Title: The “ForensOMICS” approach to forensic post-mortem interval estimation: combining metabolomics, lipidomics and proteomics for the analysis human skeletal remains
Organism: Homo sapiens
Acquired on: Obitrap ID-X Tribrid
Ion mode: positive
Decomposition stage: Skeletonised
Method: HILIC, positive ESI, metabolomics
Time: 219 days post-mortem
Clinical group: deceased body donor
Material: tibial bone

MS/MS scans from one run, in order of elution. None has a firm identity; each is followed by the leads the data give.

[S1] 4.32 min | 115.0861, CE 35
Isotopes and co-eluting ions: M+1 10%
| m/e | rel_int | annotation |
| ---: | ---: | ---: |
| 70.0647 | 100 | C4H8N+ loss of CH3NO |
| 75.8281 | 3 |  |
| 102.5744 | 3 |  |
| 62.3785 | 3 |  |
| 102.4569 | 3 |  |
| 56.4222 | 3 |  |
Ion C5H11N2O+, likely [M+H]+ of C5H10N2O; structure open. This scan alone may not settle the call. Confidence 0.72.
Ranked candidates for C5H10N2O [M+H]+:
- 10% prolinamide, NC(=O)C1CCCN1
- 4% 3-aminopiperidin-2-one, NC1CCCNC1=O
- 86% not listed

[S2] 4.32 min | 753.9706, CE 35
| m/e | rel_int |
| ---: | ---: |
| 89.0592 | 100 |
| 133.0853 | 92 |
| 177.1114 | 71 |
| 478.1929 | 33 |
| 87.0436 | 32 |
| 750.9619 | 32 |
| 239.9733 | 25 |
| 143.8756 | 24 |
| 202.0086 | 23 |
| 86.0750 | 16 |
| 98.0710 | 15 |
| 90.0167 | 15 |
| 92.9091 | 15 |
No formula scored well. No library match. The spectrum may be mixed.

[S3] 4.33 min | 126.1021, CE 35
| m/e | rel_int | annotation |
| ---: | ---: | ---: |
| 126.1019 | 100 | C6H12N3+ (precursor) |
| 56.0491 | 25 | C3H6N+ loss of C3H6N2 |
| 71.0123 | 15 |  |
| 84.0551 | 15 | C3H6N3+ loss of C3H6 |
| 53.0382 | 14 | C4H5+ loss of C2H7N3 |
| 84.0803 | 13 | C5H10N+ loss of CH2N2 |
| 81.0330 | 12 |  |
| 70.0647 | 11 | C4H8N+ loss of C2H4N2 |
| 54.0335 | 9 | C3H4N+ loss of C3H8N2 |
| 80.0491 | 8 | C5H6N+ loss of CH6N2 |
| 98.0594 | 7 |  |
| 55.0539 | 6 | C4H7+ loss of C2H5N3 |
| 108.0437 | 6 |  |
| 98.0708 | 5 | C4H8N3+ loss of C2H4 |
Ion C6H12N3+, likely [M+H]+ of C6H11N3; structure open. Confidence 0.86. The spectrum may be mixed.

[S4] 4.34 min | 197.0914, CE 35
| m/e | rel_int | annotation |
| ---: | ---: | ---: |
| 70.0647 | 100 | C4H8N+ loss of C5H5NO3 |
| 179.1169 | 41 |  |
| 137.1065 | 23 |  |
| 151.1223 | 17 |  |
| 107.0497 | 8 |  |
Ion formula probably C9H13N2O3+. Confidence 0.71. The spectrum may be mixed.

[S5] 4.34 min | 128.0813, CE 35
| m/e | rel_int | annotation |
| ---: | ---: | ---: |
| 70.0647 | 100 | C4H8N+ loss of CH2N2O |
| 58.0648 | 7 | C3H8N+ loss of C2H2N2O |
| 128.0810 | 5 | C5H10N3O+ (precursor) |
Ion C5H10N3O+, likely [M+H]+ of C5H9N3O; structure open. Confidence 0.86. The spectrum may be mixed.
Ranked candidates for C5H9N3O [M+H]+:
- 15% 2-imino-1,5-dimethylimidazolidin-4-one, CC1C(=O)NC(=N)N1C
- 85% not listed

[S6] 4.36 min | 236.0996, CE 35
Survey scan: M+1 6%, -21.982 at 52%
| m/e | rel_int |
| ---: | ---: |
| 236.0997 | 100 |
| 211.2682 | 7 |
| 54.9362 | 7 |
Composition C9H15N3NaO3+; not identified further. Another ion of the same compound would help confirm this.

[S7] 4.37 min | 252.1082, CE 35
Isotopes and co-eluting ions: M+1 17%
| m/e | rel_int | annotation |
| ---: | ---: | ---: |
| 136.0612 | 100 | C5H6N5+ loss of C5H8O3 |
| 65.9262 | 4 |  |
| 222.9088 | 3 |  |
Ion C10H14N5O3+, likely [M+H]+ of C10H13N5O3; structure open. Confidence 0.79.
Ranked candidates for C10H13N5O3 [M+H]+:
- 34% cordycepin, Nc1ncnc2c1ncn2C1OC(CO)CC1O
- 6% 5'-deoxyadenosine, CC1OC(n2cnc3c(N)ncnc32)C(O)C1O
- 4% Deoxyadenosine, Nc1ncnc2c1ncn2C1CC(O)C(CO)O1
- 56% not listed

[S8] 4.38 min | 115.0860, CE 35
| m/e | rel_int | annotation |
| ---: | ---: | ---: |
| 70.0647 | 100 | C4H8N+ loss of CH3NO |
| 115.0860 | 7 | C5H11N2O+ (precursor) |
| 81.0032 | 5 |  |
| 55.0539 | 4 | C4H7+ loss of CH4N2O |
| 65.0886 | 4 |  |
Ion C5H11N2O+, likely [M+H]+ of C5H10N2O; structure open. This scan alone may not settle the call. Confidence 0.72.
Ranked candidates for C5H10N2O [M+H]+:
- 10% prolinamide, NC(=O)C1CCCN1
- 4% 3-aminopiperidin-2-one, NC1CCCNC1=O
- 86% not listed

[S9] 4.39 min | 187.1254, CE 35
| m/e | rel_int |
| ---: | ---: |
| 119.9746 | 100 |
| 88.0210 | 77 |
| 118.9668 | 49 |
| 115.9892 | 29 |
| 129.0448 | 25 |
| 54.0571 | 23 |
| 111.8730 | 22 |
Composition C9H19N2S+; not identified further. This scan alone may not settle the call. Some main peaks are unassigned, so the spectrum may be mixed. The spectrum may be mixed.

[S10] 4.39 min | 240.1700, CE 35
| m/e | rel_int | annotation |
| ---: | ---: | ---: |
| 240.1697 | 100 | C12H22N3O2+ (precursor) |
| 127.0859 | 63 | C6H11N2O+ loss of C6H11NO |
| 73.0281 | 27 | C3H5O2+ loss of C9H17N3 |
| 89.0592 | 23 |  |
| 140.9902 | 18 |  |
| 184.8912 | 16 |  |
| 102.8859 | 15 |  |
| 123.9141 | 14 |  |
| 167.9327 | 14 |  |
Composition C12H22N3O2+; not identified further. This scan alone may not settle the call. Confidence 0.97. The spectrum may be mixed.

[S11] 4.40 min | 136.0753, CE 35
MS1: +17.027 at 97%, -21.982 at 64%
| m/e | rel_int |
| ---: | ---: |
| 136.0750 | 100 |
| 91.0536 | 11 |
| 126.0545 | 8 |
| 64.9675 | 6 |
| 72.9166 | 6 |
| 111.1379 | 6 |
Composition C8H10NO+; not identified further.

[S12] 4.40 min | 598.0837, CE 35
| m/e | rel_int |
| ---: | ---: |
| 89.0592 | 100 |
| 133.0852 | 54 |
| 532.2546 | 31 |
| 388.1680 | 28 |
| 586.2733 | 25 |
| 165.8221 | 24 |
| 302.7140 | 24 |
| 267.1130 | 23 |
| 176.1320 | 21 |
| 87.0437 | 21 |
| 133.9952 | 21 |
No formula scored well. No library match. The spectrum may be mixed.

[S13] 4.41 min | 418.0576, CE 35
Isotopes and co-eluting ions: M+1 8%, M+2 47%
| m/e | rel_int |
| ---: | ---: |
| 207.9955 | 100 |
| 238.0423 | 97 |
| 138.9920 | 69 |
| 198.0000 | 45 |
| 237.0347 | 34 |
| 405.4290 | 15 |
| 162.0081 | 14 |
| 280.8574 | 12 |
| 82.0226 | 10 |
Likely metal adduct ion. Confidence 0.74.

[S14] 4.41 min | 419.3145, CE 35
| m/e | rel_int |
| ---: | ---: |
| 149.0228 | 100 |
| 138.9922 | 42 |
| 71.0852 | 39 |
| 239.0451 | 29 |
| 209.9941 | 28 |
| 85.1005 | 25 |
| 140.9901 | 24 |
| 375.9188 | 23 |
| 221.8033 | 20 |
Ion C26H43O4+, likely [M+H]+ of C26H42O4; structure open.

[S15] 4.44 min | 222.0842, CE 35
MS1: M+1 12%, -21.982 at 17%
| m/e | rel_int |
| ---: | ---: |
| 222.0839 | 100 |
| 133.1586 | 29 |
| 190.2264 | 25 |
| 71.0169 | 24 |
Composition C8H13N3NaO3+; not identified further. Another ion of the same compound would help confirm this.

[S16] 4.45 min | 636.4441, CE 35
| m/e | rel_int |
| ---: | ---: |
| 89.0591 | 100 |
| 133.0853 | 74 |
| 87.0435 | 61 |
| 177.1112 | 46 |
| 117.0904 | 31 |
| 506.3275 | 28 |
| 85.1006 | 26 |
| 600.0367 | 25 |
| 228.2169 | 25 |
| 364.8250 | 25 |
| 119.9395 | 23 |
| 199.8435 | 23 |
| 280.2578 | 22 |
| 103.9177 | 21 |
No formula scored well. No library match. The spectrum may be mixed.

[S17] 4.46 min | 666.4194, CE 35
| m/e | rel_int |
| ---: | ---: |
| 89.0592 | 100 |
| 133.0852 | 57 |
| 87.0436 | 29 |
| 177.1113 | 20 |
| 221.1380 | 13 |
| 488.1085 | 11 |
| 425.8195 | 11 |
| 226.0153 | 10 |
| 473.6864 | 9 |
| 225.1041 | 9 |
No formula scored well. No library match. The spectrum may be mixed.

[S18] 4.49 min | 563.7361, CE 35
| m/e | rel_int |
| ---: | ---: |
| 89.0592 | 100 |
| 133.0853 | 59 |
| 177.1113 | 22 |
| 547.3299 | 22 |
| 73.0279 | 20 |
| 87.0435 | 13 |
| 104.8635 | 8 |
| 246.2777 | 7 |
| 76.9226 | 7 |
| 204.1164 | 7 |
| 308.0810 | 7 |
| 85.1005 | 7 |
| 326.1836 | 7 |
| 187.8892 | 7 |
No formula scored well. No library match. The spectrum may be mixed.

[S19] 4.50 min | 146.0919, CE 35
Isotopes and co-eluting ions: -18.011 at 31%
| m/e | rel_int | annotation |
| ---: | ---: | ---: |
| 87.0628 | 100 |  |
| 87.0435 | 68 | C4H7O2+ loss of CH5N3 |
| 62.9286 | 65 |  |
| 146.0916 | 57 | C5H12N3O2+ (precursor) |
| 129.0651 | 52 | C5H9N2O2+ loss of NH3 |
| 104.0699 | 51 | C4H10NO2+ loss of CH2N2 |
| 86.0594 | 47 | C4H8NO+ loss of CH4N2O |
| 87.0549 | 46 | C3H7N2O+ loss of C2H5NO |
| 60.0552 | 41 |  |
| 121.9655 | 26 |  |
| 122.9686 | 24 |  |
| 72.0553 | 24 |  |
| 72.0441 | 23 | C3H6NO+ loss of C2H6N2O |
| 114.0656 | 21 | C4H8N3O+ loss of CH4O |
Ion C5H12N3O2+, likely [M+H]+ of C5H11N3O2; structure open. Confidence 0.98.

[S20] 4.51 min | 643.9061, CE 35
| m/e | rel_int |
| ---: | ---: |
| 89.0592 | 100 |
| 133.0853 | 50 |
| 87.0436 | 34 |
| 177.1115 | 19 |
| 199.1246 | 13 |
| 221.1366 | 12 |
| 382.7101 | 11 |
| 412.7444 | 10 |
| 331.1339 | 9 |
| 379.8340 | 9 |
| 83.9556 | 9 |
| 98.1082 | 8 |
No formula scored well. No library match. The spectrum may be mixed.

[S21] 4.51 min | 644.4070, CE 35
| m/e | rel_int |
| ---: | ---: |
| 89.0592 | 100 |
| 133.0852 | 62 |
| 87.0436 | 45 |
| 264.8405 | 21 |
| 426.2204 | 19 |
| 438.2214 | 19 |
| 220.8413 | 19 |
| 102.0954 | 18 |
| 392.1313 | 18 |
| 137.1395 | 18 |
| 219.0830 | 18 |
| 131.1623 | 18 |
No formula scored well. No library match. The spectrum may be mixed.

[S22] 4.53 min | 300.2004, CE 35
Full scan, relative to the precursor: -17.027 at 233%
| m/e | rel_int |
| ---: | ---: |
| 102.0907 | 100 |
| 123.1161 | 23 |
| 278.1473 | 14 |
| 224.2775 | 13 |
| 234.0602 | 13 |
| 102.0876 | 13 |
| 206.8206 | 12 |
No formula scored well. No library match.

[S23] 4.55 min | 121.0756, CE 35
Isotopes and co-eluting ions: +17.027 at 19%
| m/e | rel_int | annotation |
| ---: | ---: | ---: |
| 121.0754 | 100 | C7H9N2+ (precursor) |
| 104.0489 | 39 | C7H6N+ loss of NH3 |
| 56.0866 | 9 |  |
| 89.8982 | 8 |  |
Ion C7H9N2+, likely [M+H]+ of C7H8N2; structure open. Confidence 0.84.
Ranked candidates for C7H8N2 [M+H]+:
- 43% benzamidine, N=C(N)c1ccccc1
- 57% not listed

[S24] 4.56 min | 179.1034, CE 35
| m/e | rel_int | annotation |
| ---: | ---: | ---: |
| 179.1032 | 100 | C7H11N6+ (precursor) |
| 162.0766 | 51 | C7H8N5+ loss of NH3 |
| 147.0533 | 25 | C6H5N5+• |
| 161.0705 | 24 |  |
| 148.0611 | 21 | C6H6N5+ loss of CH5N |
| 136.0212 | 11 |  |
| 123.0656 | 8 | C5H7N4+ loss of C2H4N2 |
| 135.0135 | 8 |  |
| 168.9583 | 8 |  |
| 161.9746 | 7 |  |
Ion formula probably C7H11N6+. Confidence 0.81.
Ranked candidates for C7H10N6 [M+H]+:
- 13% 2-N,6-N-dimethyl-9H-purine-2,6-diamine, CNc1nc(NC)c2nc[nH]c2n1
- 87% not listed

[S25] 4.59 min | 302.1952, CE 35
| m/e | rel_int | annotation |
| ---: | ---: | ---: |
| 102.0907 | 100 | C5H12NO+ |
| 302.1945 | 54 | C15H28NO5+ (precursor) |
| 299.8175 | 21 |  |
| 121.0173 | 20 |  |
Ion formula probably C15H28NO5+. Confidence 0.52.

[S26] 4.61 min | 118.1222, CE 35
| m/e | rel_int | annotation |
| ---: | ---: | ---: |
| 58.0648 | 100 | C3H8N+ loss of C3H8O |
| 118.1221 | 94 | C6H16NO+ (precursor) |
| 72.0804 | 73 | C4H10N+ loss of C2H6O |
| 59.0726 | 56 |  |
| 100.1116 | 49 | C6H14N+ loss of H2O |
| 73.0837 | 17 |  |
| 74.0960 | 15 | C4H12N+ loss of C2H4O |
| 86.0960 | 9 | C5H12N+ loss of CH4O |
| 72.0101 | 9 |  |
| 72.0335 | 8 |  |
| 50.0044 | 7 |  |
Tentatively N,N-Diethylethanolamine, CCN(CC)CCO (C6H15NO, [M+H]+). Likely class: Organonitrogen compounds. Confidence 0.59. The spectrum may be mixed.
Ranked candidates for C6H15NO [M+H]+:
- 59% N,N-Diethylethanolamine, CCN(CC)CCO
- 41% not listed

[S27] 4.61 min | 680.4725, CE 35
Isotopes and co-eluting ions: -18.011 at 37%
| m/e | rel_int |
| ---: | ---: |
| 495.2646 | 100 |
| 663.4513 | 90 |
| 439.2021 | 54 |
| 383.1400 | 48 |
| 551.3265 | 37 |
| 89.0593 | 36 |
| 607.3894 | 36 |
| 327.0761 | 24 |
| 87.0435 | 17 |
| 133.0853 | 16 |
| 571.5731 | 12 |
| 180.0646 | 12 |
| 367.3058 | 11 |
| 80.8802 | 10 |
No formula scored well. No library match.

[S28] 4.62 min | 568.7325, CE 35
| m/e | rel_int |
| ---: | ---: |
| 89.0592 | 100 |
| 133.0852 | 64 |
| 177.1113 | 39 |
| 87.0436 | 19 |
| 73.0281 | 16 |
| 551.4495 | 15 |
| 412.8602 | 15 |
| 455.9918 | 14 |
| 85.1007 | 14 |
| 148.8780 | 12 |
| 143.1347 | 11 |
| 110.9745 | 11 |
No formula scored well. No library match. The spectrum may be mixed.

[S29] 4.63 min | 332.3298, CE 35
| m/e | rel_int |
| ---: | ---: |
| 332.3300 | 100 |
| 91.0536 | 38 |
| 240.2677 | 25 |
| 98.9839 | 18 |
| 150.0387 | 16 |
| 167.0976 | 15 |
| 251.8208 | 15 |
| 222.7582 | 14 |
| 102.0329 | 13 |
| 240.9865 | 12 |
[M]+ of C23H42N; a weak lead is Benzyl-dimethyl-tetradecylammonium, CCCCCCCCCCCCCC[N+](C)(C)Cc1ccccc1 or something close to it.
